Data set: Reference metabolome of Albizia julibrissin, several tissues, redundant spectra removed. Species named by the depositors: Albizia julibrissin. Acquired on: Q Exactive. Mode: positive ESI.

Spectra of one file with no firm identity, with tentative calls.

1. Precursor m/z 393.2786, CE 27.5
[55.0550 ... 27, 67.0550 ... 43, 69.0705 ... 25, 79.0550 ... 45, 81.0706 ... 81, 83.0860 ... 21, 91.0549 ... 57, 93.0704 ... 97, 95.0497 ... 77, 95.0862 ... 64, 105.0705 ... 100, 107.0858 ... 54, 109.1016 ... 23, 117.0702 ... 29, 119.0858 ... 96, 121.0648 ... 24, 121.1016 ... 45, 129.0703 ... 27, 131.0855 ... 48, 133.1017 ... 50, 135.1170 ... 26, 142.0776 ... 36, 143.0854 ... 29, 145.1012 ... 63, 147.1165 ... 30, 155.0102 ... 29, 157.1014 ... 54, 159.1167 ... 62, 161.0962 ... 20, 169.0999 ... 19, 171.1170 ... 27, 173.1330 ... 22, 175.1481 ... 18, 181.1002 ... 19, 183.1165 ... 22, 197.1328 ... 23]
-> Likely formula C27H36O2 ([M+H]+, ion C27H37O2+). Likely class: Prenol lipids.
Candidates for C27H36O2 [M+H]+, with the chance of each: 3-hydroxy-10'-apo-alpha-carotenal, CC(C=CC=O)=CC=CC=C(C)C=CC=C(C)C=CC1C(C)=CC(O)CC1(C)C (0.37); not listed (0.63)
Assigned peaks: 197.1328 C15H17+ (loss of C12H20O2); 183.1165 C14H15+; 175.1481 C13H19+; 173.1330 C13H17+; 171.1170 C13H15+; 161.0962 C11H13O+; 159.1167 C12H15+; 157.1014 C12H13+; 147.1165 C11H15+; 145.1012 C11H13+; 143.0854 C11H11+; 142.0776 C11H10+•; 135.1170 C10H15+; 133.1017 C10H13+; 131.0855 C10H11+; 129.0703 C10H9+; 121.1016 C9H13+; 121.0648 C8H9O+; 119.0858 C9H11+; 117.0702 C9H9+; 109.1016 C8H13+; 107.0858 C8H11+; 105.0705 C8H9+; 95.0862 C7H11+; 95.0497 C6H7O+; 93.0704 C7H9+; 91.0549 C7H7+; 83.0860 C6H11+; 81.0706 C6H9+; 79.0550 C6H7+; 69.0705 C5H9+; 67.0550 C5H7+; 55.0550 C4H7+

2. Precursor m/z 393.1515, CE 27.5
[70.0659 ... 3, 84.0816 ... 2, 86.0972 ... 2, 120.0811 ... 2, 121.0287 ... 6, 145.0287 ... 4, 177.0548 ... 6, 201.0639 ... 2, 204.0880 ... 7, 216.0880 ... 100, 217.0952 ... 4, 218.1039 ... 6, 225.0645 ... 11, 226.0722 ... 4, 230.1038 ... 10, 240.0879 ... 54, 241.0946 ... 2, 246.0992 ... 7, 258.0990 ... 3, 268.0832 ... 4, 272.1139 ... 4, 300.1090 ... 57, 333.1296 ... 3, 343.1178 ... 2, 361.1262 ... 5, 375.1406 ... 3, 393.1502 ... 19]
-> Tentatively COC(=O)NC(C(=O)OC)C(O)Cc1c(C)nc2n(C)c3nc[nH]c3c(=O)n12 (C16H20N6O6, [M+H]+).
Candidates for C16H20N6O6 [M+H]+, with the chance of each: COC(=O)NC(C(=O)OC)C(O)Cc1c(C)nc2n(C)c3nc[nH]c3c(=O)n12 (0.65); COC(=O)NC(CC(O)c1c(C)nc2n(C)c3nc[nH]c3c(=O)n12)C(=O)OC (in silico) (0.03); not listed (0.32)
Assigned peaks: 393.1502 C16H21N6O6+ (precursor); 361.1262 C15H17N6O5+ (loss of CH4O); 300.1090 C14H14N5O3+ (loss of C2H7NO3); 246.0992 C11H12N5O2+ (loss of C5H9NO4); 240.0879 C12H10N5O+ (loss of C4H11NO5); 230.1038 C11H12N5O+ (loss of C5H9NO5); 225.0645 C11H7N5O+•; 218.1039 C10H12N5O+ (loss of C6H9NO5); 216.0880 C10H10N5O+ (loss of C6H11NO5); 204.0880 C9H10N5O+ (loss of C7H11NO5); 177.0548 C10H9O3+; 121.0287 C7H5O2+

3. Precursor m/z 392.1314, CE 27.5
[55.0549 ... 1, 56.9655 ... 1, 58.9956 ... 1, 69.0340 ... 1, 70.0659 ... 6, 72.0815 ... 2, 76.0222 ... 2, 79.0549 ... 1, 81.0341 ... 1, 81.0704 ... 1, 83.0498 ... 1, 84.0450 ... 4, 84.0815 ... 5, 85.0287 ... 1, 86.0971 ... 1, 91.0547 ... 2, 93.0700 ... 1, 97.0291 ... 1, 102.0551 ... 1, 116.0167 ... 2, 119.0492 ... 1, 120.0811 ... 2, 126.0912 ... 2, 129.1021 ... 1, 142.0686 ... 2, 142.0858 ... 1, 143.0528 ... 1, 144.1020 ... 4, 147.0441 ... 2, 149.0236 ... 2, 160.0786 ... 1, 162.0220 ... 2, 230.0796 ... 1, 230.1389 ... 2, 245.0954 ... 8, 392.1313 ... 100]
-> Mass differences fit C6H10O5 to 230.0796. Low-mass fragments fit 144.1020 C7H14NO2+, 129.1021 C6H13N2O+, 126.0912 C7H12NO+, 120.0811 C8H10N+, 102.0551 C4H8NO2+, 93.0700 C7H9+, 91.0547 C7H7+, 85.0287 C4H5O2+, 81.0704 C6H9+, 69.0340 C4H5O+. Commonly read as 120.0811 (phenylalanine immonium), 91.0547 (benzyl or tropylium), though other structures fit.

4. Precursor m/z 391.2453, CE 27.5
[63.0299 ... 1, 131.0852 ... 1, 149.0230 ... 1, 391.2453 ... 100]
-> Likely formula C21H36O5 ([M+Na]+, ion C21H36NaO5+).
Candidates for C21H36O5 [M+Na]+, with the chance of each: CCCCCCCc1ccc(OCCOCCOCCOCCO)cc1 (in silico) (0.13); OCCCCCCCCCc1ccc(OCCOCCOCCO)cc1 (in silico) (0.04); not listed (0.83)
Assigned peaks: 391.2453 C21H36NaO5+ (precursor); 149.0230 C8H5O3+; 131.0852 C10H11+

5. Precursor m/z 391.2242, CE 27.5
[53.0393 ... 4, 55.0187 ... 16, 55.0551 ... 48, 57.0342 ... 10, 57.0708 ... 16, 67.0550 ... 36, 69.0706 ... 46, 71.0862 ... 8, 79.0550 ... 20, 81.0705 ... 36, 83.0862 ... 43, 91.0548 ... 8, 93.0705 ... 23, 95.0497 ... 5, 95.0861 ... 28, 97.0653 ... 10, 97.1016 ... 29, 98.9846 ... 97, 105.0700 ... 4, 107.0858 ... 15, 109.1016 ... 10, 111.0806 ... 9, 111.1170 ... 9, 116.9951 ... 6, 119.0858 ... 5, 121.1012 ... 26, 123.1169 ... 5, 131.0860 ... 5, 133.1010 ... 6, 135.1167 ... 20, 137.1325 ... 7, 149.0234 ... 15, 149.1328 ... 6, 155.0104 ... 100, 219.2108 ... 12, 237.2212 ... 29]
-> Best ion formula, uncertain: C19H36O6P+.
Assigned peaks: 237.2212 C16H29O+ (loss of C3H7O5P); 219.2108 C16H27+ (loss of C3H9O6P); 155.0104 C3H8O5P+; 149.1328 C11H17+; 149.0234 C8H5O3+; 137.1325 C10H17+; 135.1167 C10H15+; 133.1010 C10H13+; 131.0860 C10H11+; 123.1169 C9H15+; 121.1012 C9H13+; 119.0858 C9H11+; 111.1170 C8H15+; 111.0806 C7H11O+; 109.1016 C8H13+; 107.0858 C8H11+; 105.0700 C8H9+; 98.9846 H4O4P+; 97.1016 C7H13+; 97.0653 C6H9O+; 95.0861 C7H11+; 95.0497 C6H7O+; 93.0705 C7H9+; 91.0548 C7H7+; 83.0862 C6H11+; 81.0705 C6H9+; 79.0550 C6H7+; 71.0862 C5H11+; 69.0706 C5H9+; 67.0550 C5H7+; 57.0708 C4H9+; 57.0342 C3H5O+; 55.0551 C4H7+; 55.0187 C3H3O+

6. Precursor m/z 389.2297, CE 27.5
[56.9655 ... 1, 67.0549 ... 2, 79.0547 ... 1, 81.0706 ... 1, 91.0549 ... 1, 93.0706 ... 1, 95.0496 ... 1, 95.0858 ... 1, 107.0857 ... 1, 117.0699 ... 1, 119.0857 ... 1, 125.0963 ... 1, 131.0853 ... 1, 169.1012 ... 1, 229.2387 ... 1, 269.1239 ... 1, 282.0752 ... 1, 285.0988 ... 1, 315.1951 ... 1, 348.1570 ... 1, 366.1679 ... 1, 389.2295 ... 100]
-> Likely formula C21H34O5 ([M+Na]+, ion C21H34NaO5+).
Candidates for C21H34O5 [M+Na]+, with the chance of each: CC12CCC(O)CC1CCC1C2C(O)CC2(C)C1CCC2(O)C(=O)CO (0.13); not listed (0.87)
Assigned peaks: 389.2295 C21H34NaO5+ (precursor); 315.1951 C20H27O3+ (loss of CH7NaO2); 169.1012 C13H13+; 131.0853 C10H11+; 125.0963 C8H13O+; 119.0857 C9H11+; 117.0699 C9H9+; 107.0857 C8H11+; 95.0858 C7H11+; 95.0496 C6H7O+; 93.0706 C7H9+; 91.0549 C7H7+; 81.0706 C6H9+; 79.0547 C6H7+; 67.0549 C5H7+

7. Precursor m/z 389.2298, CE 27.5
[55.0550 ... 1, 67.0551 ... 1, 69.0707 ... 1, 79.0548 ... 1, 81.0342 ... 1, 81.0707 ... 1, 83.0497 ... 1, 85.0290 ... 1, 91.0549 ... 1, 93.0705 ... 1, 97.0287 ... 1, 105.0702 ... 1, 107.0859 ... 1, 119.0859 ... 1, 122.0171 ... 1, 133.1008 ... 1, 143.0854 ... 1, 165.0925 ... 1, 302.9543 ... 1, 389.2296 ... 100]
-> Best ion formula, uncertain: C21H34NaO5+.
Assigned peaks: 389.2296 C21H34NaO5+ (precursor); 143.0854 C11H11+; 133.1008 C10H13+; 119.0859 C9H11+; 107.0859 C8H11+; 105.0702 C8H9+; 97.0287 C5H5O2+; 93.0705 C7H9+; 91.0549 C7H7+; 85.0290 C4H5O2+; 83.0497 C5H7O+; 81.0707 C6H9+; 81.0342 C5H5O+; 79.0548 C6H7+; 69.0707 C5H9+; 67.0551 C5H7+; 55.0550 C4H7+

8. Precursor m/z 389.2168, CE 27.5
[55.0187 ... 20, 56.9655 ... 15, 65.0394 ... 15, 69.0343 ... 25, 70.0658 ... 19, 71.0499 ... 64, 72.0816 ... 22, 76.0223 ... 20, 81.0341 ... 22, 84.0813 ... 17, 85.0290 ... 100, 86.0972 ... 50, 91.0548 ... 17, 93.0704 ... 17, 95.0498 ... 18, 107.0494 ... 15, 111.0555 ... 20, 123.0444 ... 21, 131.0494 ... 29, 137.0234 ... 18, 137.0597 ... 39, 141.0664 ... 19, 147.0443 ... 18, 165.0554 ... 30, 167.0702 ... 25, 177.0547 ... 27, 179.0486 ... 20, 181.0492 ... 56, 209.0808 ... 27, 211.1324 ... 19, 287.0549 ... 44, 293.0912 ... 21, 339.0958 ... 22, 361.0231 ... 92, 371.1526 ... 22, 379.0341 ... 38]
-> Low-mass fragments fit 141.0664 C6H9N2O2+, 123.0444 C7H7O2+, 111.0555 C5H7N2O+, 107.0494 C7H7O+, 93.0704 C7H9+, 91.0548 C7H7+, 84.0813 C5H10N+. Commonly read as 91.0548 (benzyl or tropylium), 84.0813 (lysine or pipecolate immonium), though other structures fit.

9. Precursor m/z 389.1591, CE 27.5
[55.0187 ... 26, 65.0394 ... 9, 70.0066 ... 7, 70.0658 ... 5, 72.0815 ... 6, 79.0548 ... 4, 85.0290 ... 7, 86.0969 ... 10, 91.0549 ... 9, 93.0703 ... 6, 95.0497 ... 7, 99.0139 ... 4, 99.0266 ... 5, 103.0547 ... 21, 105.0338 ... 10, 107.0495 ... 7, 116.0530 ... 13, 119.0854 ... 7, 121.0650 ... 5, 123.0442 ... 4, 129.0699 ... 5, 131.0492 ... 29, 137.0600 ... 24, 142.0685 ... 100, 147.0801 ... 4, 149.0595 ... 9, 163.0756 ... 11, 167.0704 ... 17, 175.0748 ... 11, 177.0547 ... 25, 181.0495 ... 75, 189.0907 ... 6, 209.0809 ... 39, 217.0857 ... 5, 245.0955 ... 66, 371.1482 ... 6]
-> Likely formula C21H24O7 ([M+H]+, ion C21H25O7+).
Assigned peaks: 371.1482 C21H23O6+ (loss of H2O); 245.0955 C18H13O+ (loss of C3H12O6); 217.0857 C13H13O3+ (loss of C8H12O4); 209.0809 C11H13O4+ (loss of C10H12O3); 189.0907 C12H13O2+; 181.0495 C9H9O4+; 177.0547 C10H9O3+; 175.0748 C11H11O2+; 167.0704 C9H11O3+; 163.0756 C10H11O2+; 149.0595 C9H9O2+; 147.0801 C10H11O+; 137.0600 C8H9O2+; 131.0492 C9H7O+; 129.0699 C10H9+; 123.0442 C7H7O2+; 121.0650 C8H9O+; 119.0854 C9H11+; 107.0495 C7H7O+; 105.0338 C7H5O+; 103.0547 C8H7+; 95.0497 C6H7O+; 93.0703 C7H9+; 91.0549 C7H7+; 85.0290 C4H5O2+; 65.0394 C5H5+; 55.0187 C3H3O+

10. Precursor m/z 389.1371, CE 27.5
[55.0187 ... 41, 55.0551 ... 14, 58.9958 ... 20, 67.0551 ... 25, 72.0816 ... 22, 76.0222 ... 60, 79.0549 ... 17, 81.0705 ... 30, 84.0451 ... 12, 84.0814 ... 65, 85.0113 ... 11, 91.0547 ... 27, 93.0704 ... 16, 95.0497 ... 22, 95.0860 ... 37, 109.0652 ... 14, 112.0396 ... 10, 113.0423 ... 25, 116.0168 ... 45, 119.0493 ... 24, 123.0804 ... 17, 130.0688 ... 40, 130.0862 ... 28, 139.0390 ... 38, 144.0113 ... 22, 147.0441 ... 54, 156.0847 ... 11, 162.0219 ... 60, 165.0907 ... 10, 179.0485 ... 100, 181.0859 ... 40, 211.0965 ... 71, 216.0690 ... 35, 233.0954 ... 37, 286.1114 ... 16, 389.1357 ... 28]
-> Low-mass fragments fit 139.0390 C7H7O3+, 130.0862 C6H12NO2+, 123.0804 C8H11O+, 112.0396 C5H6NO2+, 109.0652 C7H9O+, 95.0860 C7H11+, 95.0497 C6H7O+, 93.0704 C7H9+, 91.0547 C7H7+. Commonly read as 91.0547 (benzyl or tropylium), though other structures fit.

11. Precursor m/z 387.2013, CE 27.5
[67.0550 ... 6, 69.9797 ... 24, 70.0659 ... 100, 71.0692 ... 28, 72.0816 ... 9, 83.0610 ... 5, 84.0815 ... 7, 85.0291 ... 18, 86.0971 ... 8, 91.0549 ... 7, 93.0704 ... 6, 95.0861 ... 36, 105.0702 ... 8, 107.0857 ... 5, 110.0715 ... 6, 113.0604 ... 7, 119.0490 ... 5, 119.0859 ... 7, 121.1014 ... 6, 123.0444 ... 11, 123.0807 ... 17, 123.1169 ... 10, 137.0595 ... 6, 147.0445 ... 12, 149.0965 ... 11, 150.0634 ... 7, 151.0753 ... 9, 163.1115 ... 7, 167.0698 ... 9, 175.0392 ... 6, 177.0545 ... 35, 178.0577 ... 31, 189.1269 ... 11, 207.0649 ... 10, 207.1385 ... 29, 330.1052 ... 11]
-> Mass differences fit C6H12O6 to 207.1385. Low-mass fragments fit 163.1115 C11H15O+, 149.0965 C10H13O+, 123.1169 C9H15+, 123.0807 C8H11O+, 123.0444 C7H7O2+, 121.1014 C9H13+, 119.0859 C9H11+, 110.0715 C5H8N3+, 107.0857 C8H11+, 105.0702 C8H9+, 95.0861 C7H11+, 93.0704 C7H9+.

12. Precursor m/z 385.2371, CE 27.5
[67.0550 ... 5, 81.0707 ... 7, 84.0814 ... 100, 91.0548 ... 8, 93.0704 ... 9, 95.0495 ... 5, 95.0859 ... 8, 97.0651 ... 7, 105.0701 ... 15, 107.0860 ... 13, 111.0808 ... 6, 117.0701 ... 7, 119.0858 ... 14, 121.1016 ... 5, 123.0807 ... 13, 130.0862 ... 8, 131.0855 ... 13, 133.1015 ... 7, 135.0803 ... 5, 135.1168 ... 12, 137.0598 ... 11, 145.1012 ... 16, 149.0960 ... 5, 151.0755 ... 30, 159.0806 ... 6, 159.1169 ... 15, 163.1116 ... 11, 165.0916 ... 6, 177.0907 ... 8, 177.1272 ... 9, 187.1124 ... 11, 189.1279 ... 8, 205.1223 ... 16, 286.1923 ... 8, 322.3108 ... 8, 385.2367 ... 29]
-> Low-mass fragments fit 165.0916 C10H13O2+, 163.1116 C11H15O+, 159.1169 C12H15+, 151.0755 C9H11O2+, 149.0960 C10H13O+, 145.1012 C11H13+, 137.0598 C8H9O2+, 135.1168 C10H15+, 135.0803 C9H11O+, 133.1015 C10H13+, 131.0855 C10H11+, 130.0862 C6H12NO2+, 123.0807 C8H11O+, 121.1016 C9H13+, 119.0858 C9H11+, 117.0701 C9H9+, 111.0808 C7H11O+, 107.0860 C8H11+, 105.0701 C8H9+, 97.0651 C6H9O+, 95.0859 C7H11+, 95.0495 C6H7O+, 93.0704 C7H9+, 91.0548 C7H7+.

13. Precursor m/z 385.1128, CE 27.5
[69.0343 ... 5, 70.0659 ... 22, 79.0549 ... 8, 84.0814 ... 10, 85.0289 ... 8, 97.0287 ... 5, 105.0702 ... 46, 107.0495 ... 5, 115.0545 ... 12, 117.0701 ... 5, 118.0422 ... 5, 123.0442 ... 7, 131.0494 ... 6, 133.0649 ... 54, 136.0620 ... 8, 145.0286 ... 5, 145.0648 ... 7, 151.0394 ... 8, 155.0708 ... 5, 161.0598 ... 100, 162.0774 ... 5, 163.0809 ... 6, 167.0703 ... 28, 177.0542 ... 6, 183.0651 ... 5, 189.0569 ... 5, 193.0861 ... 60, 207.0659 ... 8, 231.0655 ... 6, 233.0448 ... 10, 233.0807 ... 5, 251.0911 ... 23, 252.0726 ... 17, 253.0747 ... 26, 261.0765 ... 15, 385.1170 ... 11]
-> Low-mass fragments fit 162.0774 C7H8N5+, 136.0620 C5H6N5+, 123.0442 C7H7O2+, 117.0701 C9H9+, 115.0545 C9H7+, 105.0702 C8H9+, 85.0289 C4H5O2+.

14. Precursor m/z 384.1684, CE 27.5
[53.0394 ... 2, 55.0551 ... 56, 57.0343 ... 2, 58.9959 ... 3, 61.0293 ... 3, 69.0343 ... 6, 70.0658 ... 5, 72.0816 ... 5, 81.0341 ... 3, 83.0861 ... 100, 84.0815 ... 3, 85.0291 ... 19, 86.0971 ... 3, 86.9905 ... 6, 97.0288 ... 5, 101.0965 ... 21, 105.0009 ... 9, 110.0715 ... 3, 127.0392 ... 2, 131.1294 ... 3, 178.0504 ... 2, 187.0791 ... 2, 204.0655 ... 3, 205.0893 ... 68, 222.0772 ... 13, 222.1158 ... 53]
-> Likely formula C15H29NO8S ([M+H]+, ion C15H30NO8S+).
Candidates for C15H29NO8S [M+H]+, with the chance of each: NC(CSCCCCCCOC1OC(CO)C(O)C(O)C1O)C(=O)O (in silico) (0.18); not listed (0.82)
Assigned peaks: 222.1158 C9H20NO3S+ (loss of C6H10O5); 205.0893 C9H17O3S+ (loss of C6H13NO5); 105.0009 C3H5O2S+; 101.0965 C6H13O+; 97.0288 C5H5O2+; 86.9905 C3H3OS+; 85.0291 C4H5O2+; 83.0861 C6H11+; 72.0816 C4H10N+; 70.0658 C4H8N+; 69.0343 C4H5O+; 55.0551 C4H7+

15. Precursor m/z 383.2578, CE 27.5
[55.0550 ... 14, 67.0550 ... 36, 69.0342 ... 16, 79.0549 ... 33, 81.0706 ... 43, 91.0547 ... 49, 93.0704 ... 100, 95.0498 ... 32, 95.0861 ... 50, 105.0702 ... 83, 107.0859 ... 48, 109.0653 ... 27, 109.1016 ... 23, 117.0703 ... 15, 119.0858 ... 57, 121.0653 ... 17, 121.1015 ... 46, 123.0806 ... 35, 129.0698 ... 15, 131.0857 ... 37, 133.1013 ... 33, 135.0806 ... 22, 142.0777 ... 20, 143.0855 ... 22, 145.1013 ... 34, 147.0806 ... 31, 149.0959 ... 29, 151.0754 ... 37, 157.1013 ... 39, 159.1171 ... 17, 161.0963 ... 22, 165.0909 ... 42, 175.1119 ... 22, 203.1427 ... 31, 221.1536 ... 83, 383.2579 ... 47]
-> Likely formula C25H34O3 ([M+H]+, ion C25H35O3+). Likely class: Prenol lipids.
Candidates for C25H34O3 [M+H]+, with the chance of each: 5,6-epoxy-3-hydroxy-5,6-dihydro-12'-apo-beta-caroten-12'-al, CC(C=O)=CC=CC=C(C)C=CC=C(C)C=CC12OC1(C)CC(O)CC2(C)C (0.25); CC(C=O)=CC=CC=C(C)C=CC=C(C)C=C=C1C(C)(C)CC(O)CC1(C)O (0.04); CC(C=CC=C(C)C=CC1=C(C)C(=O)C(O)CC1(C)C)=CC=CC=C(C)CO (in silico) (0.03); not listed (0.68)
Assigned peaks: 383.2579 C25H35O3+ (precursor); 221.1536 C14H21O2+ (loss of C11H14O); 203.1427 C14H19O+ (loss of C11H16O2); 175.1119 C12H15O+; 165.0909 C10H13O2+; 161.0963 C11H13O+; 159.1171 C12H15+; 157.1013 C12H13+; 151.0754 C9H11O2+; 149.0959 C10H13O+; 147.0806 C10H11O+; 145.1013 C11H13+; 143.0855 C11H11+; 142.0777 C11H10+•; 135.0806 C9H11O+; 133.1013 C10H13+; 131.0857 C10H11+; 129.0698 C10H9+; 123.0806 C8H11O+; 121.1015 C9H13+; 121.0653 C8H9O+; 119.0858 C9H11+; 117.0703 C9H9+; 109.1016 C8H13+; 109.0653 C7H9O+; 107.0859 C8H11+; 105.0702 C8H9+; 95.0861 C7H11+; 95.0498 C6H7O+; 93.0704 C7H9+; 91.0547 C7H7+; 81.0706 C6H9+; 79.0549 C6H7+; 69.0342 C4H5O+; 67.0550 C5H7+; 55.0550 C4H7+

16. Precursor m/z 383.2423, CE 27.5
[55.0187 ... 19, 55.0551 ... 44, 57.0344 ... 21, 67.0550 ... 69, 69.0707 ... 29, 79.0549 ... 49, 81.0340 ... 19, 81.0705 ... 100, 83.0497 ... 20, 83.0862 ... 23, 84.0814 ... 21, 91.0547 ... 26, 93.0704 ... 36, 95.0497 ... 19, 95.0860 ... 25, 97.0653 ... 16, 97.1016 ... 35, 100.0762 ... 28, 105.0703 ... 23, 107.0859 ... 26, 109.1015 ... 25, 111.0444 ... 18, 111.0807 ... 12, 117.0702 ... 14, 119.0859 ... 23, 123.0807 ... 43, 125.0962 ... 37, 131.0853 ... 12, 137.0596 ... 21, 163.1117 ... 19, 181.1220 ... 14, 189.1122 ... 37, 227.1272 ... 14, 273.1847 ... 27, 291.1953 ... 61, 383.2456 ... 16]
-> Low-mass fragments fit 163.1117 C11H15O+, 131.0853 C10H11+, 125.0962 C8H13O+, 123.0807 C8H11O+, 119.0859 C9H11+, 117.0702 C9H9+, 111.0807 C7H11O+, 111.0444 C6H7O2+, 109.1015 C8H13+, 107.0859 C8H11+, 105.0703 C8H9+, 100.0762 C5H10NO+, 97.1016 C7H13+, 97.0653 C6H9O+, 95.0860 C7H11+, 95.0497 C6H7O+, 93.0704 C7H9+, 91.0547 C7H7+, 83.0497 C5H7O+, 81.0340 C5H5O+. Commonly read as 91.0547 (benzyl or tropylium), though other structures fit.
